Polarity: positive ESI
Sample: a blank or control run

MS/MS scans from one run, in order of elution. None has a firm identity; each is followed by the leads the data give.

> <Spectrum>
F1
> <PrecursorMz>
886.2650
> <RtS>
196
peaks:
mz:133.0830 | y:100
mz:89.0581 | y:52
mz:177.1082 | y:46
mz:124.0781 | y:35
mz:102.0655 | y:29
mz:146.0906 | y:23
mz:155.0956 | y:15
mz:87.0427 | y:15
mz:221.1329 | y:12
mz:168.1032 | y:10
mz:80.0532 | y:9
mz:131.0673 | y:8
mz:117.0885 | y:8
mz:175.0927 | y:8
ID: By mass alone: 87.0427 C4H7O2+.

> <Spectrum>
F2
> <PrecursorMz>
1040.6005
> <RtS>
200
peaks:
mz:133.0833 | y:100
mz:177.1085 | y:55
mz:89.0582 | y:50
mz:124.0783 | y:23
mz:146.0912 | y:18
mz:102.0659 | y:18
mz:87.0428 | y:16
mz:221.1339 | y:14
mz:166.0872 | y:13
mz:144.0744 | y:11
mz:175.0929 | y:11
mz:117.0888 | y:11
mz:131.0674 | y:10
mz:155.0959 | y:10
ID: By mass alone: 146.0912 C5H12N3O2+, 87.0428 C4H7O2+.

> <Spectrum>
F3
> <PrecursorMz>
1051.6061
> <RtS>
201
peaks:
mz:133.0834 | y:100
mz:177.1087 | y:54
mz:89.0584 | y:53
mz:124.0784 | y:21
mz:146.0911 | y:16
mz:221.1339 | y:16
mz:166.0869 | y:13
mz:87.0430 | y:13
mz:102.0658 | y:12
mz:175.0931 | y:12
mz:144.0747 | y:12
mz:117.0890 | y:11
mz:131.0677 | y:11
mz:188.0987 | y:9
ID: By mass alone: 146.0911 C5H12N3O2+, 89.0584 C4H9O2+, 87.0430 C4H7O2+. Commonly read as 89.0584 (polyethylene glycol unit), though other structures fit.

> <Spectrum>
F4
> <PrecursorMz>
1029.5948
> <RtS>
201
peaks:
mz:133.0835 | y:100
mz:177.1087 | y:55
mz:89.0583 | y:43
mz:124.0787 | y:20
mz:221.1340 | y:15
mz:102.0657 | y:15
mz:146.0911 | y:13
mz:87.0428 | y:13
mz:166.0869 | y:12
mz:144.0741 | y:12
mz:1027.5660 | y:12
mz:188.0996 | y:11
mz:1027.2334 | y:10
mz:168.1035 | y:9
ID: By mass alone: 146.0911 C5H12N3O2+, 89.0583 C4H9O2+, 87.0428 C4H7O2+. Commonly read as 89.0583 (polyethylene glycol unit), though other structures fit.

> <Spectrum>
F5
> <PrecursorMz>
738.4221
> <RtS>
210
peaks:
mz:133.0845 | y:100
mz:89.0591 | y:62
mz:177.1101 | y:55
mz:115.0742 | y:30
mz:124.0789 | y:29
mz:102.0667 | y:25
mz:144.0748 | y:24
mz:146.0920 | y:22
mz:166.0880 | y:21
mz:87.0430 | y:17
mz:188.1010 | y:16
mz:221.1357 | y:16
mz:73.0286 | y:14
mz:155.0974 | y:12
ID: By mass alone: 89.0591 C4H9O2+, 87.0430 C4H7O2+, 73.0286 C3H5O2+. Commonly read as 89.0591 (polyethylene glycol unit), though other structures fit.

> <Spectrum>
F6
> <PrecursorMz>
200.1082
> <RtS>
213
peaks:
mz:109.0533 | y:100
mz:200.1084 | y:27 | ion:C13H14NO+ (precursor)
mz:108.0456 | y:17 | ion:C6H6NO+ (loss of C7H8)
mz:106.0665 | y:15 | ion:C7H8N+ (loss of C6H6O)
mz:107.0736 | y:11
mz:185.0851 | y:7
mz:110.0569 | y:5
mz:80.0502 | y:4 | ion:C5H6N+ (loss of C8H8O)
mz:165.0706 | y:3
mz:167.0734 | y:3
mz:81.0361 | y:2
ID: Tentatively 3-(4-methylanilino)phenol, Cc1ccc(Nc2cccc(O)c2)cc1 or a related isomer (C13H13NO, [M+H]+). Likely class: Benzene and substituted derivatives.

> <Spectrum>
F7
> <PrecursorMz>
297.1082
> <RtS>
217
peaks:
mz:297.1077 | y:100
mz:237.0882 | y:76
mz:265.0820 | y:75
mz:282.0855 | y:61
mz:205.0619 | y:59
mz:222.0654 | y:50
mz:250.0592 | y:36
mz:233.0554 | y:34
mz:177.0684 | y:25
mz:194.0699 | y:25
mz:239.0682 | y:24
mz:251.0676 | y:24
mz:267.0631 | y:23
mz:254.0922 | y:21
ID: Mass differences fit CH4O to 265.0820, C2H6O to 251.0676, C2H4O2 to 237.0882. Formula candidates: C13H17N2O6+ (score 0.58, explains 88%); C16H18NaO4+ (score 0.09, explains 94%). Top candidate: [M+H]+ of C13H16N2O6. Assuming C13H17N2O6+: main product ions: 267.0631 C11H11N2O6+, 265.0820 C12H13N2O5+, 251.0676 C11H11N2O5+, 239.0682 C10H11N2O5+, 237.0882 C11H13N2O4+, 233.0554 C11H9N2O4+, 205.0619 C10H9N2O3+.

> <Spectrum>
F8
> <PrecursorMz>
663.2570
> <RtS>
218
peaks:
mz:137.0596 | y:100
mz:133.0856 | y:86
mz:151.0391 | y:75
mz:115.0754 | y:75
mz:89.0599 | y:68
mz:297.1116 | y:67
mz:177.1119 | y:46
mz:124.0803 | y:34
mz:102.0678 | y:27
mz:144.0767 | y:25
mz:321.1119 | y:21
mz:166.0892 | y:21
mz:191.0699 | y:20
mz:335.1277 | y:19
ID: By mass alone: 89.0599 C4H9O2+. Commonly read as 89.0599 (polyethylene glycol unit), though other structures fit.

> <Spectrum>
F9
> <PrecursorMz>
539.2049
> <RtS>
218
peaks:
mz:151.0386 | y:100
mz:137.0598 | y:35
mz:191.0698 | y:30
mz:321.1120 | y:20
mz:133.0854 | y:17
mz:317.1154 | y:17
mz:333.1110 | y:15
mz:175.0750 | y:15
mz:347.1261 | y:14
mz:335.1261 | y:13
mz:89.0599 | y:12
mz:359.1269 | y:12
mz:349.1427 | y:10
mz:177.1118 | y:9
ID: Formula candidates: C33H31O7+ (score 0.80, explains 94%). Top candidate: [M+H]+ of C33H30O7. Assuming C33H31O7+: peaks explained: 359.1269 C23H19O4+, 349.1427 C22H21O4+, 347.1261 C22H19O4+, 335.1261 C21H19O4+, 333.1110 C21H17O4+, 321.1120 C20H17O4+, 317.1154 C21H17O3+, 191.0698 C11H11O3+, 175.0750 C11H11O2+, 151.0386 C8H7O3+, 137.0598 C8H9O2+.

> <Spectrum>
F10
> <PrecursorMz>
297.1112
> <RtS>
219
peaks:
mz:297.1113 | y:100 | ion:C18H17O4+ (precursor)
mz:237.0913 | y:71 | ion:C16H13O2+ (loss of C2H4O2)
mz:265.0850 | y:69 | ion:C17H13O3+ (loss of CH4O)
mz:282.0887 | y:60
mz:205.0643 | y:54 | ion:C15H9O+ (loss of C3H8O3)
mz:222.0675 | y:49
mz:239.0707 | y:38 | ion:C15H11O3+ (loss of C3H6O)
mz:250.0611 | y:32
mz:267.0652 | y:30 | ion:C16H11O4+ (loss of C2H6)
mz:194.0729 | y:27
mz:266.0887 | y:26
mz:251.0708 | y:22 | ion:C16H11O3+ (loss of C2H6O)
mz:254.0918 | y:22
mz:234.0662 | y:19
ID: Likely formula C18H16O4 ([M+H]+, ion C18H17O4+).
Candidates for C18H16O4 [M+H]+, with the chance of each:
- 0.37 5-(4-hydroxy-3-methoxyphenyl)-3-methoxynaphthalen-2-ol, COc1cc(-c2cccc3cc(O)c(OC)cc23)ccc1O
- 0.11 Dehydroxymethylailanthoidol, C=Cc1cc(OC)c2oc(-c3ccc(O)c(OC)c3)cc2c1
- 0.09 8-(4-hydroxy-3-methoxyphenyl)-3-methoxynaphthalen-2-ol, COc1cc(-c2cccc3cc(OC)c(O)cc23)ccc1O
- 0.05 COc1ccc(C=Cc2cc(OC)c3ccoc3c2)cc1O
- 0.05 COc1ccc(C=Cc2cc(OC)c3occc3c2)cc1O
- 0.33 something else

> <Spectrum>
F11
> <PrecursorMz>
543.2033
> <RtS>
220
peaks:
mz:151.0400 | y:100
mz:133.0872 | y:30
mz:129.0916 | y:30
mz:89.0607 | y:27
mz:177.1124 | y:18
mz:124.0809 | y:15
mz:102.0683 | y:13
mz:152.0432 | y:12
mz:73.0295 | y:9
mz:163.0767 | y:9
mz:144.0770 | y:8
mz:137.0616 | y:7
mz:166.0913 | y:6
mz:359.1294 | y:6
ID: By mass alone: 89.0607 C4H9O2+, 73.0295 C3H5O2+. Commonly read as 89.0607 (polyethylene glycol unit), though other structures fit.

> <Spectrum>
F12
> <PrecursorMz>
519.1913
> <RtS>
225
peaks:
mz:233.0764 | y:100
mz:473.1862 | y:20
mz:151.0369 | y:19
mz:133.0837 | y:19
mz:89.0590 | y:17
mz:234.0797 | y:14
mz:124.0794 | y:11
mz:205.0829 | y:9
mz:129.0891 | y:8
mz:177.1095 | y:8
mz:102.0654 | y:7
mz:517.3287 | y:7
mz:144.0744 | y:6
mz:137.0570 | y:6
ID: Mass differences fit CH2O2 to 473.1862. By mass alone: 102.0654 C3H8N3O+, 89.0590 C4H9O2+. Commonly read as 89.0590 (polyethylene glycol unit), though other structures fit.

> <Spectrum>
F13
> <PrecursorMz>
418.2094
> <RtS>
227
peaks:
mz:130.0646 | y:100 | ion:C9H8N+
mz:289.1533 | y:67 | ion:C16H21N2O3+ (loss of C9H7N)
mz:301.1538 | y:36 | ion:C17H21N2O3+ (loss of C8H7N)
mz:229.1321 | y:33 | ion:C14H17N2O+ (loss of C11H11NO2)
mz:131.0678 | y:18
mz:290.1563 | y:14
mz:415.2731 | y:8
mz:152.0683 | y:6
mz:302.1570 | y:6
mz:230.1365 | y:6
mz:273.1591 | y:5 | ion:C16H21N2O2+ (loss of C9H7NO)
mz:147.1155 | y:5 | ion:C11H15+
mz:159.1156 | y:5 | ion:C12H15+
mz:161.1335 | y:4 | ion:C12H17+
ID: Likely formula C25H27N3O3 ([M+H]+, ion C25H28N3O3+).

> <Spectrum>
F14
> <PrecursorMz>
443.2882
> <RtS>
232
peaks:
mz:443.2888 | y:100 | ion:C24H40N2NaO4+ (precursor)
mz:441.3100 | y:56
mz:255.2113 | y:34 | ion:C19H27+ (loss of C5H13N2NaO4)
mz:423.2983 | y:24
mz:161.1335 | y:21 | ion:C12H17+
mz:107.0857 | y:15 | ion:C8H11+
mz:95.0849 | y:13 | ion:C7H11+
mz:109.1010 | y:13 | ion:C8H13+
mz:185.1320 | y:12 | ion:C14H17+
mz:199.1505 | y:12
mz:399.2883 | y:10
mz:131.0879 | y:10
mz:121.1023 | y:10 | ion:C9H13+
mz:177.1649 | y:9 | ion:C13H21+
ID: Ion formula probably C24H40N2NaO4+. This scan alone may not settle the call.

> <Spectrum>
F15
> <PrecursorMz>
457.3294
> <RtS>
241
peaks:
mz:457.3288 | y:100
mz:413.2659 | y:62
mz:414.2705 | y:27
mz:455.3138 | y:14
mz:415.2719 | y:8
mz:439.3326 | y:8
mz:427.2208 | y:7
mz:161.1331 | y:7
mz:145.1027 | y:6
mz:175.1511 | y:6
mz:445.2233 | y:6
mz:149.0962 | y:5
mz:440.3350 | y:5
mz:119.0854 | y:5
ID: Ion formula probably C29H45O4+. This spectrum alone may not be enough to confirm it.

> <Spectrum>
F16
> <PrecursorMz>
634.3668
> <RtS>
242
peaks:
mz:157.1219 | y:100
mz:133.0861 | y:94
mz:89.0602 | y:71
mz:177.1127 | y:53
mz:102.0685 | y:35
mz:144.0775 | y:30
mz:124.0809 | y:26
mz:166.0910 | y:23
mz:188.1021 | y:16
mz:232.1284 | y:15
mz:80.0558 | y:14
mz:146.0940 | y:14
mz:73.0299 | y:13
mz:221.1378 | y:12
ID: By mass alone: 89.0602 C4H9O2+. Commonly read as 89.0602 (polyethylene glycol unit), though other structures fit.

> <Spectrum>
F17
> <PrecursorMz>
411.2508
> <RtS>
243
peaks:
mz:411.2510 | y:100
mz:119.0860 | y:3 | ion:C9H11+
mz:395.2950 | y:1
mz:409.2061 | y:1
mz:147.1172 | y:1 | ion:C11H15+
mz:159.1144 | y:1
mz:325.2534 | y:1 | ion:C23H33O+ (loss of CH3NaO3)
mz:173.1319 | y:1 | ion:C13H17+
mz:133.1027 | y:1
mz:353.2483 | y:1 | ion:C24H33O2+ (loss of H3NaO2)
mz:215.1794 | y:1 | ion:C16H23+ (loss of C8H13NaO4)
mz:199.1474 | y:1
mz:135.0816 | y:1 | ion:C9H11O+
mz:409.2461 | y:1
ID: Likely formula C24H36O4 ([M+Na]+, ion C24H36NaO4+). This scan alone may not settle the call.
Candidates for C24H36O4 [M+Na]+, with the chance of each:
- 0.40 3,12-Diketocholanic acid, CC(CCC(=O)O)C1CCC2C3CCC4CC(=O)CCC4(C)C3CC(=O)C12C
- 0.20 7alpha-hydroxy-3-oxochol-4-en-24-oate, CC(CCC(=O)O)C1CCC2C3C(O)CC4=CC(=O)CCC4(C)C3CCC12C
- 0.07 3,6-Diketocholanic acid, CC(CCC(=O)O)C1CCC2C3CC(=O)C4CC(=O)CCC4(C)C3CCC12C
- 0.33 something else

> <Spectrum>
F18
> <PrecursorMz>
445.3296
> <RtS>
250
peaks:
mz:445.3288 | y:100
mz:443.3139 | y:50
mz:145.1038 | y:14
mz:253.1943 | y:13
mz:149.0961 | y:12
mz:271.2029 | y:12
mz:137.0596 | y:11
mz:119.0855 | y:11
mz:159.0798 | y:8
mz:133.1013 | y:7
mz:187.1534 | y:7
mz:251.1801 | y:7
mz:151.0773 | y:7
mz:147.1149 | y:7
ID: Ion formula probably C28H45O4+.

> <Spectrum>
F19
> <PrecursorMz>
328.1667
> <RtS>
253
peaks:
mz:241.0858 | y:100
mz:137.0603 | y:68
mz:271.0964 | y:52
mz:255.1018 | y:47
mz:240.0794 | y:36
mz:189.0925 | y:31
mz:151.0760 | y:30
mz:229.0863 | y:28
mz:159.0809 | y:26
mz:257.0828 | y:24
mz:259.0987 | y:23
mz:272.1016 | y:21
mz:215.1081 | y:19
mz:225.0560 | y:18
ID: Likely calcium adduct ion: CaC14H28N2O4+.

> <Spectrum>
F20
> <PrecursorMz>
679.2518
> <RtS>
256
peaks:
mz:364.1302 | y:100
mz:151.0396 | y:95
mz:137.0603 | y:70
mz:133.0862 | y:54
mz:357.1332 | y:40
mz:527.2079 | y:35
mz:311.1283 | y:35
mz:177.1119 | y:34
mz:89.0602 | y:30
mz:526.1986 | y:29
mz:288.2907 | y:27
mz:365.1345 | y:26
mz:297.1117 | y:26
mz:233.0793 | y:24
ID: By mass alone: 89.0602 C4H9O2+. Commonly read as 89.0602 (polyethylene glycol unit), though other structures fit. Formula candidates: C40H39O10+ (score 0.26, explains 92%).

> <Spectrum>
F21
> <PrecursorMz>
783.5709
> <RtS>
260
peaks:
mz:357.2767 | y:100 | ion:C24H37O2+
mz:355.2610 | y:33 | ion:C24H35O2+
mz:358.2799 | y:24
mz:373.2715 | y:16 | ion:C24H37O3+
mz:337.2507 | y:11 | ion:C24H33O+
mz:339.2658 | y:9 | ion:C24H35O+
mz:356.2657 | y:9
mz:374.2742 | y:4
mz:359.2845 | y:3
mz:133.0850 | y:3
mz:375.2839 | y:3
mz:195.1362 | y:3
mz:321.2571 | y:3
mz:221.1526 | y:2
ID: Tentatively CC(CCC(=O)O)C1CCC2C3C(O)CC4CC(OC(=O)CCC(C)C5CCC6C7C(O)CC8CC(O)CCC8(C)C7CC(O)C56C)CCC4(C)C3CCC12C or a related isomer (C48H78O8, [M+H]+).
Candidates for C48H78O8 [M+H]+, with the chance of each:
- 0.37 CC(CCC(=O)O)C1CCC2C3C(O)CC4CC(OC(=O)CCC(C)C5CCC6C7C(O)CC8CC(O)CCC8(C)C7CC(O)C56C)CCC4(C)C3CCC12C
- 0.10 CC(CCC(=O)OC1CCC2(C)C(C1)CC(O)C1C2CC(O)C2(C)C(C(C)CCC(=O)O)CCC12)C1CCC2C3CCC4CC(O)CCC4(C)C3CC(O)C12C
- 0.07 CC(CCC(=O)OC1CCC2(C)C(C1)CC(O)C1C2CC(O)C2(C)C(C(C)CCC(=O)O)CCC12)C1CCC2C3C(O)CC4CC(O)CCC4(C)C3CCC12C
- 0.46 something else

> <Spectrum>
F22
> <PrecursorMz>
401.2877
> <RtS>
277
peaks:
mz:401.2871 | y:100 | ion:C20H42NaO6+ (precursor)
mz:115.9641 | y:15
mz:115.0370 | y:15 | ion:C3H8NaO3+
mz:109.1023 | y:12 | ion:C8H13+
mz:117.9599 | y:12
mz:107.0851 | y:9 | ion:C8H11+
mz:135.1172 | y:8 | ion:C10H15+
mz:201.1627 | y:8
mz:147.1158 | y:6
mz:399.3241 | y:6
mz:383.3288 | y:6
mz:161.1320 | y:6 | ion:C12H17+
mz:133.0988 | y:6
mz:121.1024 | y:5 | ion:C9H13+
ID: Ion formula probably C20H42NaO6+. This spectrum alone may not be enough to confirm it.

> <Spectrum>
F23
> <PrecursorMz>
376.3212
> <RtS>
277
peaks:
mz:135.1167 | y:100 | ion:C10H15+
mz:341.2852 | y:79 | ion:C24H37O+ (loss of H2O + NH3)
mz:323.2734 | y:79 | ion:C24H35+ (loss of 2 H2O + NH3)
mz:177.1275 | y:76 | ion:C12H17O+ (loss of C12H25NO)
mz:358.3090 | y:72 | ion:C24H40NO+ (loss of H2O)
mz:149.1328 | y:70 | ion:C11H17+
mz:159.1168 | y:68 | ion:C12H15+
mz:121.1010 | y:61 | ion:C9H13+
mz:109.1018 | y:49 | ion:C8H13+
mz:163.1487 | y:47 | ion:C12H19+
mz:161.1327 | y:45 | ion:C12H17+
mz:107.0854 | y:44 | ion:C8H11+
mz:133.1003 | y:42 | ion:C10H13+
mz:147.1170 | y:41 | ion:C11H15+
ID: Tentatively CC(CCC(N)=O)C1CCC2C3CCC4CC(O)CCC4(C)C3CCC12C or a related isomer (C24H41NO2, [M+H]+).
Candidates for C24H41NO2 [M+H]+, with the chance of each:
- 0.36 CC(CCC(N)=O)C1CCC2C3CCC4CC(O)CCC4(C)C3CCC12C
- 0.13 CC(CCC(N)=O)C1CCC2C3C(O)CC4CCCCC4(C)C3CCC12C
- 0.51 something else

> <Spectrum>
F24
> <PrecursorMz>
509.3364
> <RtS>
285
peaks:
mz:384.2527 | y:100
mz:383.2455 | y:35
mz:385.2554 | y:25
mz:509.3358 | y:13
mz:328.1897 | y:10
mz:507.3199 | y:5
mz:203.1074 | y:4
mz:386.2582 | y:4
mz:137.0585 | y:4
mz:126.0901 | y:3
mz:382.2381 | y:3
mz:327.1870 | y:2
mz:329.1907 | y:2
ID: Formula candidates: C31H45N2O4+ (score 0.27, explains 89%).

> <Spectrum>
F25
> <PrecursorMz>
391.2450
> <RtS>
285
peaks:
mz:171.0626 | y:100 | ion:C6H12NaO4+
mz:391.2438 | y:79 | ion:C21H36NaO5+ (precursor)
mz:173.0780 | y:13 | ion:C6H14NaO4+
mz:335.1772 | y:7
mz:172.0668 | y:5
mz:242.1644 | y:5
mz:305.1717 | y:4 | ion:C16H26NaO4+ (loss of C5H10O)
mz:149.1320 | y:4
mz:145.1025 | y:4
mz:137.0595 | y:4
mz:133.0980 | y:3
mz:83.0089 | y:3
mz:169.0986 | y:3
mz:147.1164 | y:3
ID: Likely formula C21H36O5 ([M+Na]+, ion C21H36NaO5+).

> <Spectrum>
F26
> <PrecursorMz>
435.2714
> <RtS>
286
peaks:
mz:215.0887 | y:100 | ion:C8H16NaO5+
mz:435.2712 | y:39 | ion:C23H40NaO6+ (precursor)
mz:216.0914 | y:11
mz:255.2117 | y:11
mz:273.2203 | y:8
mz:217.1036 | y:8 | ion:C8H18NaO5+
mz:161.1317 | y:4 | ion:C12H17+
mz:274.2241 | y:3
mz:379.2086 | y:3
mz:127.0385 | y:3
mz:111.0410 | y:3
mz:256.2140 | y:3
mz:147.1157 | y:3
mz:165.0884 | y:2
ID: Ion formula probably C23H40NaO6+. Another ion of the same compound would help confirm this.

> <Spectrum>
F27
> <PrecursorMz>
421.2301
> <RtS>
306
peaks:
mz:421.2292 | y:100 | ion:C18H39NaO7P+ (precursor)
mz:321.1430 | y:60 | ion:C12H27NaO6P+ (loss of C6H12O)
mz:146.9797 | y:42
mz:221.0540 | y:25 | ion:C6H15NaO5P+
mz:419.1812 | y:13
mz:175.1473 | y:9 | ion:C13H19+
mz:203.0429 | y:8 | ion:C6H13NaO4P+
mz:187.1498 | y:7
mz:337.2014 | y:6
mz:319.1934 | y:6
mz:147.1133 | y:5
mz:322.1506 | y:5
mz:133.1032 | y:5
mz:165.0898 | y:4
ID: [M+Na]+ of C18H39O7P; best candidate, uncertain: Tri(butoxyethyl)phosphate, CCCCOCCOP(=O)(OCCOCCCC)OCCOCCCC.
Candidates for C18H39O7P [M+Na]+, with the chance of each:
- 0.62 Tri(butoxyethyl)phosphate, CCCCOCCOP(=O)(OCCOCCCC)OCCOCCCC
- 0.38 something else

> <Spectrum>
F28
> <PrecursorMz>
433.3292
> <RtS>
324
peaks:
mz:255.2097 | y:100 | ion:C19H27+ (loss of C8H18O4)
mz:273.2202 | y:80 | ion:C19H29O+ (loss of C8H16O3)
mz:256.2132 | y:24
mz:274.2235 | y:18
mz:161.1319 | y:16 | ion:C12H17+
mz:415.3184 | y:16 | ion:C27H43O3+ (loss of H2O)
mz:147.1162 | y:12 | ion:C11H15+
mz:159.1163 | y:9 | ion:C12H15+
mz:173.1317 | y:8 | ion:C13H17+
mz:357.2769 | y:6 | ion:C24H37O2+ (loss of C3H8O2)
mz:433.3293 | y:6 | ion:C27H45O4+ (precursor)
mz:416.3223 | y:5
mz:145.1004 | y:5 | ion:C11H13+
mz:121.1008 | y:3
ID: Tentatively Barbourgenin, CC1C2C(CC3C4CCC5CC(O)CCC5(C)C4CCC32C)OC12CCC(CO)CO2 or a related isomer (C27H44O4, [M+H]+).

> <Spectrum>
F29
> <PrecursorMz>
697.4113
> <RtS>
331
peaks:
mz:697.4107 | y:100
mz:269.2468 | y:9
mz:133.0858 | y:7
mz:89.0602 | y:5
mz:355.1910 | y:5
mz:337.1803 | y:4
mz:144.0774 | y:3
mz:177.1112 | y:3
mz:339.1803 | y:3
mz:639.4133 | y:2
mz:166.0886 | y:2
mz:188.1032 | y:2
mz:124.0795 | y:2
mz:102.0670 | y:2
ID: By mass alone: 89.0602 C4H9O2+. Commonly read as 89.0602 (polyethylene glycol unit), though other structures fit.
